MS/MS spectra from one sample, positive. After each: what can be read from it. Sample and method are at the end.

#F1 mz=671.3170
671.317	77	C35H47N2O11+ precursor
611.260	22	C32H39N2O10+ loss of C3H8O
593.248	7	C32H37N2O9+ loss of C3H10O2
525.283	9	C26H41N2O9+
465.224	9	C23H33N2O8+
447.215	9	C23H31N2O7+
429.200	7
321.181	6	C17H25N2O4+
303.170	3
283.165	4	C14H23N2O4+
261.160	100	C15H21N2O2+
218.118	14	C13H16NO2+
157.134	8	C8H17N2O+
147.044	52	C9H7O2+
141.102	3
115.123	8	C6H15N2+
98.097	7	C6H12N+
72.081	3
Result: Ion formula probably C35H47N2O11+. Another ion of the same compound would help confirm this. Confidence 0.62. Retention 4.9 min.

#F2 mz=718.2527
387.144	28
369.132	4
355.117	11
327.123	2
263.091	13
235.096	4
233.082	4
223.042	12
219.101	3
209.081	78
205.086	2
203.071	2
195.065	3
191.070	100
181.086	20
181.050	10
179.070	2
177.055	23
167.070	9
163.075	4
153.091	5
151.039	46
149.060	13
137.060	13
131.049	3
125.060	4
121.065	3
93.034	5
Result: Formula candidates: C29H45NNaO18+ (97% of fragment height). Top candidate: [M+Na]+ of C29H45NO18. Under C29H45NNaO18+: fragment formulas: 387.144 C21H23O7+, 355.117 C18H20NaO6+, 263.091 C14H15O5+, 235.096 C13H15O4+, 223.042 C5H12NaO8+, 209.081 C11H13O4+, 191.070 C11H11O3+, 181.086 C10H13O3+, 181.050 C9H9O4+, 177.055 C10H9O3+, 167.070 C9H11O3+, 163.075 C10H11O2+, 153.091 C9H13O2+, 151.039 C8H7O3+, 149.060 C9H9O2+, 137.060 C8H9O2+, 93.034 C6H5O+. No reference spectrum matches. Retention 5.0 min.

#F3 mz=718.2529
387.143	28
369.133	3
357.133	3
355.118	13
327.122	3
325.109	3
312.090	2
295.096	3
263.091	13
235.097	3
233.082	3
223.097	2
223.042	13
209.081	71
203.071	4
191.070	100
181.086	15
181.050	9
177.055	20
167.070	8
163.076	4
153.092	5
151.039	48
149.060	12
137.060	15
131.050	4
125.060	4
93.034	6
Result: Formula candidates: C24H49NO21P+ (96% of fragment height). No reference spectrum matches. Retention 5.0 min.

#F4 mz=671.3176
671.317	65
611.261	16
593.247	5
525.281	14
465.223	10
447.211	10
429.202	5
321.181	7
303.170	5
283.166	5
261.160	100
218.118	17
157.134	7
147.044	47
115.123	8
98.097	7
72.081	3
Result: Small ions: 157.134 C8H17N2O+, 115.123 C6H15N2+, 98.097 C6H12N+. Formula candidates: C35H47N2O11+ (94% of fragment height). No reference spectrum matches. Retention 5.0 min.

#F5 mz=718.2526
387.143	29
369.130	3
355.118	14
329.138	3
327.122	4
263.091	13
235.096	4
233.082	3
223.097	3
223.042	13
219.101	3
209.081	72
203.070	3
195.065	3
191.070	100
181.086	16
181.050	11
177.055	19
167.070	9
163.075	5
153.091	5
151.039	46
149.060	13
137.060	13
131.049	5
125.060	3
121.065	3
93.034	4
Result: Formula candidates: C29H45NNaO18+ (100% of fragment height). Top candidate: [M+Na]+ of C29H45NO18. Under C29H45NNaO18+: main product ions: 387.143 C21H23O7+, 355.118 C20H19O6+, 263.091 C14H15O5+, 223.042 C5H12NaO8+, 209.081 C11H13O4+, 191.070 C11H11O3+, 181.086 C10H13O3+, 181.050 C9H9O4+, 177.055 C10H9O3+, 167.070 C9H11O3+, 163.075 C10H11O2+, 153.091 C9H13O2+, 151.039 C8H7O3+, 149.060 C9H9O2+, 137.060 C8H9O2+, 131.049 C9H7O+. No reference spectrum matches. Retention 5.0 min.

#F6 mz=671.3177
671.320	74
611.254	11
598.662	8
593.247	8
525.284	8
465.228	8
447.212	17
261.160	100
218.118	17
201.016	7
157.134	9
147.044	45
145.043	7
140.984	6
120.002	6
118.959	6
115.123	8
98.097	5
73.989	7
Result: Small ions: 157.134 C8H17N2O+, 115.123 C6H15N2+, 98.097 C6H12N+. Formula: undetermined. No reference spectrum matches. Retention 5.0 min.

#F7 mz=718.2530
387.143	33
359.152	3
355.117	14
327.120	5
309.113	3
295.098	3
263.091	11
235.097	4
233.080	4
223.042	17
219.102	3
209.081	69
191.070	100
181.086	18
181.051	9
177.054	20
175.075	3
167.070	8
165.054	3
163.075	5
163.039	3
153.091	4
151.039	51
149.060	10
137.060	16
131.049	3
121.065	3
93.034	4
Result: Formula candidates: C29H45NNaO18+ (96% of fragment height). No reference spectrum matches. Retention 5.0 min.

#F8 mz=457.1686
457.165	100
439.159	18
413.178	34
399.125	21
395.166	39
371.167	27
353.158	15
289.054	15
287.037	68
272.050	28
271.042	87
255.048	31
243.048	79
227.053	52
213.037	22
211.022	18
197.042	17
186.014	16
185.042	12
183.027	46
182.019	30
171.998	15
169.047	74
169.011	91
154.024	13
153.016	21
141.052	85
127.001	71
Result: Neutral losses: H2O to 439.159, CO2 to 413.178. Formula candidates: C19H30NaO11+ (88% of fragment height). Top candidate: [M+Na]+ of C19H30O11. Under C19H30NaO11+: fragment formulas: 439.159 C19H28NaO10+, 413.178 C18H30NaO9+, 353.158 C16H26NaO7+, 289.054 C9H14NaO9+, 287.037 C9H12NaO9+, 271.042 C9H12NaO8+, 255.048 C9H12NaO7+, 243.048 C8H12NaO7+, 227.053 C8H12NaO6+, 213.037 C7H10NaO6+, 211.022 C7H8NaO6+, 197.042 C7H10NaO5+, 185.042 C6H10NaO5+, 183.027 C6H8NaO5+, 169.047 C6H10NaO4+, 169.011 C5H6NaO5+, 153.016 C5H6NaO4+, 141.052 C5H10NaO3+, 127.001 C3H4NaO4+. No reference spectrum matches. Retention 5.0 min.

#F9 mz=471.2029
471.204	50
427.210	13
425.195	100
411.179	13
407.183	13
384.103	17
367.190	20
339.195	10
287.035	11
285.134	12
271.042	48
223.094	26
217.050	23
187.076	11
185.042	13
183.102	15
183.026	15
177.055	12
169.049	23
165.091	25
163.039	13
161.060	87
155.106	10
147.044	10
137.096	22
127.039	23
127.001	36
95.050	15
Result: Ion formula probably C26H31O8+. Retention 5.1 min.

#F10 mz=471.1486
471.147	77	C19H28NaO12+ precursor
439.123	8	C18H24NaO11+ loss of CH4O
411.126	13	C17H24NaO10+ loss of C2H4O2
384.103	36	C15H21NaO10+•
371.093	31
287.037	37	C9H12NaO9+
281.100	27	C12H18NaO6+
272.050	9
271.042	100	C9H12NaO8+
270.035	28	C9H11NaO8+•
255.047	7	C9H12NaO7+
243.048	12	C8H12NaO7+
227.053	24	C8H12NaO6+
223.094	47	C10H16NaO4+
217.050	8	C12H9O4+
213.037	12	C7H10NaO6+
205.084	12	C10H14NaO3+
185.042	40	C6H10NaO5+
183.027	12	C6H8NaO5+
182.018	25
169.048	13	C6H10NaO4+
169.011	9	C5H6NaO5+
167.032	19	C6H8NaO4+
141.052	10	C5H10NaO3+
138.029	8
135.042	17	C6H8NaO2+
127.039	8	C6H7O3+
127.000	86	C3H4NaO4+
Result: Ion C19H28NaO12+, likely [M+Na]+ of C19H28O12; structure open. Confidence 0.80. Retention 5.1 min.

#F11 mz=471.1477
471.148	100	C19H28NaO12+ precursor
427.157	7	C18H28NaO10+ loss of CO2
413.106	12	C16H22NaO11+ loss of C3H6O
411.125	9
384.104	32	C15H21NaO10+•
371.095	30	C14H20NaO10+
343.061	9
287.037	37	C9H12NaO9+
281.099	29	C12H18NaO6+
271.043	97	C9H12NaO8+
270.035	23	C9H11NaO8+•
255.048	9	C9H12NaO7+
227.053	23	C8H12NaO6+
223.094	46	C10H16NaO4+
205.084	13	C10H14NaO3+
185.042	44	C6H10NaO5+
183.026	15	C6H8NaO5+
182.019	29
169.047	16	C6H10NaO4+
169.011	13	C5H6NaO5+
167.031	20	C6H8NaO4+
163.039	8	C9H7O3+
147.044	17	C9H7O2+
141.052	15	C5H10NaO3+
138.029	7
136.050	8
135.042	11	C6H8NaO2+
127.000	88	C3H4NaO4+
Result: Ion C19H28NaO12+, likely [M+Na]+ of C19H28O12; structure open. Confidence 0.80. Retention 5.1 min.

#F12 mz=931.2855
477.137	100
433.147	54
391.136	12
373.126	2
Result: Ion formula probably C44H51O22+. A better scan would help confirm this. Retention 5.1 min.

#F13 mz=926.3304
395.097	100	C18H19O10+
377.086	2
291.086	4	C15H15O6+
165.055	17	C9H9O3+
147.044	79	C9H7O2+
127.039	9	C6H7O3+
109.029	6	C6H5O2+
Result: Ion C42H56NO22+, likely [M+NH4]+ of C42H52O22; structure open. Confidence 0.84. Retention 5.1 min.

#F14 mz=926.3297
395.097	100	C18H19O10+
377.086	2
291.087	4
165.055	16	C9H9O3+
147.044	72	C9H7O2+
127.039	9	C6H7O3+
109.029	5	C6H5O2+
Result: Ion C42H56NO22+, likely [M+NH4]+ of C42H52O22; structure open. Confidence 0.84. Retention 5.1 min.

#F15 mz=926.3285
395.097	100	C18H19O10+
291.087	4	C15H15O6+
165.055	13	C9H9O3+
147.044	72	C9H7O2+
127.039	7	C6H7O3+
109.029	5	C6H5O2+
Result: Ion C42H56NO22+, likely [M+NH4]+ of C42H52O22; structure open. Confidence 0.84. Retention 5.2 min.

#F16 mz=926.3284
565.210	13
436.893	4
423.152	4	C17H27O12+
417.156	7	C22H25O8+
395.097	100	C18H19O10+
328.085	11
310.074	9
284.059	48
277.348	5
246.793	4
223.042	11
209.081	9	C11H13O4+
191.071	6	C11H11O3+
181.050	5	C9H9O4+
180.065	6	C9H10NO3+
179.071	9	C10H11O3+
167.070	12	C9H11O3+
165.055	15	C9H9O3+
147.044	63	C9H7O2+
127.039	8	C6H7O3+
109.028	9	C6H5O2+
Result: Ion formula probably C42H56NO22+. Confidence 0.55. Retention 5.2 min.

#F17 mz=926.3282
395.097	73	C18H19O10+
291.087	2
255.065	5	C15H11O4+
165.055	14	C9H9O3+
147.044	100	C9H7O2+
127.039	8	C6H7O3+
109.029	5	C6H5O2+
Result: Ion C42H56NO22+, likely [M+NH4]+ of C42H52O22; structure open. Confidence 0.84. Retention 5.2 min.

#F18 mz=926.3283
395.097	71	C18H19O10+
359.076	3
291.086	3
255.065	4	C15H11O4+
231.050	3
213.039	4
165.055	11	C9H9O3+
147.044	100	C9H7O2+
127.039	12	C6H7O3+
109.029	6	C6H5O2+
Result: Ion C42H56NO22+, likely [M+NH4]+ of C42H52O22; structure open. Confidence 0.84. Retention 5.3 min.

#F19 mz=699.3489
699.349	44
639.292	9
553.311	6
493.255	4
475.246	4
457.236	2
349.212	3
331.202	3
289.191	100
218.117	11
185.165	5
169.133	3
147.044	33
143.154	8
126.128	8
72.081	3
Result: Small ions: 143.154 C8H19N2+, 126.128 C8H16N+. Formula: undetermined. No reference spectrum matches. Retention 5.3 min.

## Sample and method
Organism or sample type: Citrus limonia
Instrument: Orbitrap Fusion
Run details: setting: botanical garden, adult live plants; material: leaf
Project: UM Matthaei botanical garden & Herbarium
Keywords: Plant peptides
